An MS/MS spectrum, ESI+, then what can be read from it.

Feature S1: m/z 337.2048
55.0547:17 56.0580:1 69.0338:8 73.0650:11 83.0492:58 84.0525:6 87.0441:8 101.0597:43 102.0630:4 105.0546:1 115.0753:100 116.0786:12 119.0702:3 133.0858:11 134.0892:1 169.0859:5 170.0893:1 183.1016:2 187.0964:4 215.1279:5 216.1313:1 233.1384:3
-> C15H30NO7+; most likely C15H26O7 as [M+NH4]+. No structure assigned. What was isolated is the M+1 isotope of that ion. Retention 192 s.

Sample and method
Source given for the study: environmental samples
Mass spectrometer: Q Exactive
Preparation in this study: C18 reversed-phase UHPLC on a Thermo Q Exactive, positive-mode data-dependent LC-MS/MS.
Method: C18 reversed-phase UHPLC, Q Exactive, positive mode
Dataset: EMP 500 Metabolomics
Keywords: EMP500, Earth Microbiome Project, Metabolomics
